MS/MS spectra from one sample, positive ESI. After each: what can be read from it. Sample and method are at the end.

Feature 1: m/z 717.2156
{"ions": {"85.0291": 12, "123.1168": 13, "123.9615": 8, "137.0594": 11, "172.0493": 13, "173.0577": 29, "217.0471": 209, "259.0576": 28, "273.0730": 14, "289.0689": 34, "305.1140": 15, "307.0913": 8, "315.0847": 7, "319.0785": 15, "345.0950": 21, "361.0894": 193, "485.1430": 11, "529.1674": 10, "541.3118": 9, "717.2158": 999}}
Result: By mass alone: 123.1168 C9H15+, 85.0291 C4H5O2+. Elutes at 4.0 min.

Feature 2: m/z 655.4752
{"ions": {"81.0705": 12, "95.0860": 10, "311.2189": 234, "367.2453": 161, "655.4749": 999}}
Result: By mass alone: 81.0705 C6H9+. Elutes at 7.0 min.

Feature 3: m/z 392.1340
{"ions": {"90.9769": 32, "95.0859": [44, "C7H11+"], "142.9412": 33, "149.0232": [479, "C8H5O3+"], "150.0267": 211, "165.0929": 32, "169.0492": [154, "C8H9O4+"], "207.0656": [54, "C11H11O4+"], "226.0641": 31, "227.0710": [66, "C14H11O3+"], "237.0546": 75, "251.0329": 43, "255.0659": [202, "C15H11O4+"], "265.0496": [325, "C16H9O4+"], "279.0292": 93, "283.0601": [245, "C16H11O5+"], "293.0436": 368, "311.0551": [283, "C17H11O6+ loss of C2H11NO2"], "315.0857": [55, "C17H15O6+ loss of C2H7NO2"], "325.0697": 79, "328.0578": 37, "343.0807": [999, "C18H15O7+ loss of CH7NO"]}}
Result: Ion formula probably C19H22NO8+. Elutes at 4.6 min.

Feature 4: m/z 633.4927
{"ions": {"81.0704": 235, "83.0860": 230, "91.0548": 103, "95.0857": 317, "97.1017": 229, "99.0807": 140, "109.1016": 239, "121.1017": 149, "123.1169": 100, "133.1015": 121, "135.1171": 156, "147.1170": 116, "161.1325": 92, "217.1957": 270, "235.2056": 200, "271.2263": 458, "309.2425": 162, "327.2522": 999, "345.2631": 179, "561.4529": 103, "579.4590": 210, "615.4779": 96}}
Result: By mass alone: 161.1325 C12H17+, 147.1170 C11H15+, 135.1171 C10H15+, 133.1015 C10H13+, 123.1169 C9H15+, 121.1017 C9H13+, 109.1016 C8H13+, 99.0807 C6H11O+, 97.1017 C7H13+, 95.0857 C7H11+, 91.0548 C7H7+, 83.0860 C6H11+, 81.0704 C6H9+. Elutes at 7.0 min.

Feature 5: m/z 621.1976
{"ions": {"93.0704": [53, "C7H9+"], "121.0650": [57, "C8H9O+"], "149.0596": [345, "C9H9O2+"], "159.0441": 37, "175.0390": [49, "C10H7O3+"], "177.0545": [999, "C10H9O3+"], "191.0702": [401, "C11H11O3+"], "193.0492": [46, "C10H9O4+"], "207.0649": [207, "C11H11O4+"], "209.0809": [173, "C11H13O4+"], "277.0862": [46, "C18H13O3+"], "289.0849": 63, "305.0791": 91, "316.0688": 45, "333.0753": [59, "C20H13O5+"], "347.0918": [74, "C21H15O5+"], "348.0940": 76, "351.0862": [42, "C20H15O6+"], "365.1017": [166, "C21H17O6+"], "379.1187": [87, "C22H19O6+"], "380.1222": 98, "383.1112": 71}}
Result: Ion C33H33O12+, likely [M+H]+ of C33H32O12; structure open. Another ion of the same compound would help confirm this. Elutes at 5.3 min.

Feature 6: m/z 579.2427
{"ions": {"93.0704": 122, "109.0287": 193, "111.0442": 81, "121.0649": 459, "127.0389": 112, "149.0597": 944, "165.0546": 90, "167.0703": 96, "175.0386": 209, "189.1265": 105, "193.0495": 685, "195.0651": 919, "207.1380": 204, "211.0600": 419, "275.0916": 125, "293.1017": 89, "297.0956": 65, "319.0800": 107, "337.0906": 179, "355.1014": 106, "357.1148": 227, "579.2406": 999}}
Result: By mass alone: 127.0389 C6H7O3+, 121.0649 C8H9O+, 111.0442 C6H7O2+, 109.0287 C6H5O2+, 93.0704 C7H9+. Elutes at 3.9 min.

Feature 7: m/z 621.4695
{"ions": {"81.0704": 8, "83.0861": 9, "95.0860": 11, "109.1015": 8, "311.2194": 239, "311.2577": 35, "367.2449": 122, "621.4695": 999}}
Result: Formula candidates: C35H66NaO7+, score 0.41. Elutes at 10.5 min.

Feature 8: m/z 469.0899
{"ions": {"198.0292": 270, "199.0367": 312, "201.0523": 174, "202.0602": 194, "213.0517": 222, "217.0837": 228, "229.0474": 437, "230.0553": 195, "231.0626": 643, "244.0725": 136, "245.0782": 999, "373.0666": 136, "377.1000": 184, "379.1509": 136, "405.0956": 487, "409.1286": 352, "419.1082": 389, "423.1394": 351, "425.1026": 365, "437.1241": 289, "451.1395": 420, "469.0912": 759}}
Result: Ion formula probably C22H22KO9+. Another ion of the same compound would help confirm this. Elutes at 4.6 min.

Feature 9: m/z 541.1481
{"ions": {"147.0443": [200, "C9H7O2+"], "200.9524": 323, "349.1216": [160, "C25H17O2+"], "377.1172": [239, "C26H17O3+"], "393.1101": 171, "405.1140": [166, "C27H17O4+"], "409.1422": 138, "421.1062": [406, "C27H17O5+"], "433.1067": [432, "C28H17O5+"], "435.1214": 417, "437.1378": [694, "C28H21O5+"], "453.1331": [161, "C28H21O6+ loss of C3H4O3"], "463.1173": [460, "C29H19O6+ loss of C2H6O3"], "465.1335": [526, "C29H21O6+ loss of C2H4O3"], "481.1288": [999, "C29H21O7+ loss of C2H4O2"], "491.1114": 109, "495.1444": [159, "C30H23O7+ loss of CH2O2"], "499.1377": [239, "C29H23O8+ loss of C2H2O"], "509.1226": [444, "C30H21O8+ loss of CH4O"], "513.1542": [260, "C30H25O8+ loss of CO"], "523.1373": 208, "541.1430": 282}}
Result: Ion formula probably C31H25O9+. Elutes at 6.0 min.

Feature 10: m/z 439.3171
{"ions": {"95.0859": [386, "C7H11+"], "107.0857": [255, "C8H11+"], "109.1014": [226, "C8H13+"], "119.0856": [411, "C9H11+"], "133.1013": [217, "C10H13+"], "145.1012": [209, "C11H13+"], "161.0960": [223, "C11H13O+"], "173.1324": [316, "C13H17+"], "175.1479": [362, "C13H19+"], "187.1480": [408, "C14H19+"], "189.1274": [239, "C13H17O+"], "189.1636": [295, "C14H21+"], "191.1794": [229, "C14H23+"], "199.0362": [594, "C7H7N2O5+"], "200.0445": 313, "201.1635": [342, "C15H21+"], "203.1792": [535, "C15H23+"], "231.0625": 999, "375.0829": 308, "393.3132": [512, "C23H41N2O3+ loss of CH2O2"], "421.3086": [213, "C24H41N2O4+ loss of H2O"], "439.3174": [630, "C24H43N2O5+ precursor"]}}
Result: Ion formula probably C24H43N2O5+. The call may need more than this one scan. Elutes at 4.0 min.

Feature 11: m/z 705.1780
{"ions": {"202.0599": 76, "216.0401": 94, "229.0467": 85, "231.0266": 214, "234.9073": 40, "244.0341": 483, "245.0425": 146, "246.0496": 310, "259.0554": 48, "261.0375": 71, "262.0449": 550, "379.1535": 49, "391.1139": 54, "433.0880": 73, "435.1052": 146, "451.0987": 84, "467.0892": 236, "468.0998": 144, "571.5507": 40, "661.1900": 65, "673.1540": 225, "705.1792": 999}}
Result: Mass differences fit CH4O to 673.1540, CO2 to 661.1900. Elutes at 4.8 min.

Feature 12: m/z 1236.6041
{"ions": {"83.0497": [590, "C5H7O+"], "85.0290": [860, "C4H5O2+"], "97.0288": [654, "C5H5O2+"], "111.0444": [705, "C6H7O2+"], "115.0393": [327, "C5H7O3+"], "129.0546": [359, "C6H9O3+"], "177.1638": [290, "C13H21+"], "187.1475": 306, "189.1642": [325, "C14H21+"], "201.1637": [285, "C15H21+"], "203.1794": [359, "C15H23+"], "217.1587": [221, "C15H21O+"], "225.0759": [433, "C11H13O5+"], "235.1695": [275, "C15H23O2+"], "239.0914": [223, "C12H15O5+"], "279.1078": [329, "C11H19O8+"], "293.1222": 252, "405.3147": [540, "C29H41O+"], "433.3096": [440, "C30H41O2+"], "439.3204": [241, "C29H43O3+"], "451.3205": [999, "C30H43O3+"], "469.3314": [769, "C30H45O4+"]}}
Result: Ion formula probably C58H94NO27+. Another ion of the same compound would help confirm this. Elutes at 4.0 min.

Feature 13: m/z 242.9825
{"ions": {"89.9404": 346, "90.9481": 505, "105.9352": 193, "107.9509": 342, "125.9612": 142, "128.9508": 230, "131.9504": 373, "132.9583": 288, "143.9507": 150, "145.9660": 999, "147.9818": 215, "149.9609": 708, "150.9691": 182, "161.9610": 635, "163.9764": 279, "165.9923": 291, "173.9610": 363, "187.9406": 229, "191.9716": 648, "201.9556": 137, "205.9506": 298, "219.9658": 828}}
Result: Likely inorganic or metal-containing ion. Elutes at 14.2 min.

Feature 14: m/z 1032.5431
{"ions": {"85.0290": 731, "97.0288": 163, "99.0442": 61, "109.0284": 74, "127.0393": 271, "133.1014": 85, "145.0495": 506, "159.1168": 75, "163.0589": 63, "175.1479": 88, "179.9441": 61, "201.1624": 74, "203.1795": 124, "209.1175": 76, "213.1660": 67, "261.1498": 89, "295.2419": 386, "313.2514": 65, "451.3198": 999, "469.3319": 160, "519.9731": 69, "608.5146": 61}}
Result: By mass alone: 159.1168 C12H15+, 133.1014 C10H13+, 127.0393 C6H7O3+, 109.0284 C6H5O2+, 99.0442 C5H7O2+, 97.0288 C5H5O2+, 85.0290 C4H5O2+. Elutes at 4.3 min.

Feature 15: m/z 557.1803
{"ions": {"319.0996": 108, "320.1081": 101, "321.1283": [116, "C24H17O+"], "349.1216": [371, "C25H17O2+"], "363.1024": [156, "C25H15O3+"], "377.1167": [656, "C26H17O3+"], "378.1256": [141, "C26H18O3+•"], "389.1187": [114, "C27H17O3+"], "405.1118": [833, "C27H17O4+"], "406.1211": [110, "C27H18O4+•"], "409.1424": 223, "421.1454": [103, "C28H21O4+"], "433.1068": 655, "434.1136": 187, "437.1383": [719, "C28H21O5+"], "449.1382": [679, "C29H21O5+"], "451.1179": [110, "C28H19O6+"], "461.0978": 179, "465.1331": [961, "C29H21O6+ loss of C3H8O3"], "493.1277": [999, "C30H21O7+ loss of C2H8O2"], "497.1599": [367, "C30H25O7+ loss of C2H4O2"], "525.1544": [524, "C31H25O8+ loss of CH4O"]}}
Result: Ion C32H29O9+, likely [M+H]+ of C32H28O9; structure open. Elutes at 5.5 min.

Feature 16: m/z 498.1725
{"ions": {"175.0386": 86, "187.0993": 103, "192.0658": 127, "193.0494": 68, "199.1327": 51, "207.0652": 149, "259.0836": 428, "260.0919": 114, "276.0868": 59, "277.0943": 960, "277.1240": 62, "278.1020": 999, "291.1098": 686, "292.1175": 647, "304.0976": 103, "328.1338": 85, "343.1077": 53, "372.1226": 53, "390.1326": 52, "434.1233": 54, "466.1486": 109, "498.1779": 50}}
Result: Mass differences fit CH4O to 466.1486. Elutes at 4.2 min.

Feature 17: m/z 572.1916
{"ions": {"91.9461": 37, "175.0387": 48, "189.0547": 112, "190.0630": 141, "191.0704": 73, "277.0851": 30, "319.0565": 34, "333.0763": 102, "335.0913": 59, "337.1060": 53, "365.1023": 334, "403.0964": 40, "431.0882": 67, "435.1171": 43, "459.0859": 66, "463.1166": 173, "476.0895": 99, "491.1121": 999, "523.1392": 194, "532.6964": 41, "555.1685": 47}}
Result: Formula candidates: C24H34N3O11S+, score 0.11. Elutes at 6.4 min.

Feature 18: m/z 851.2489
{"ions": {"202.0600": [246, "C10H11NaO3+•"], "227.0322": 35, "228.0388": [138, "C11H9NaO4+•"], "229.0469": [670, "C11H10NaO4+"], "230.0551": 78, "231.0625": [62, "C11H12NaO4+"], "335.1241": 41, "365.8314": 32, "367.1512": [290, "C20H24NaO5+"], "379.1136": [272, "C29H15O+"], "411.1414": [999, "C21H24NaO7+"], "435.1044": [614, "C22H20NaO8+"], "439.1360": [713, "C22H24NaO8+"], "448.9869": 31, "467.1312": [65, "C23H24NaO9+"]}}
Result: Ion formula probably C44H44NaO16+. A better scan would help confirm this. Elutes at 5.0 min.

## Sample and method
Organism: Stachytarpheta cayennensis
Acquired on: Q Exactive
Material: plant
Latitude and longitude as deposited: 21.64 N, 158.06 W
Method: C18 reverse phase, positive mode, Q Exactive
Extract: methanol-water (4:1)
Dataset: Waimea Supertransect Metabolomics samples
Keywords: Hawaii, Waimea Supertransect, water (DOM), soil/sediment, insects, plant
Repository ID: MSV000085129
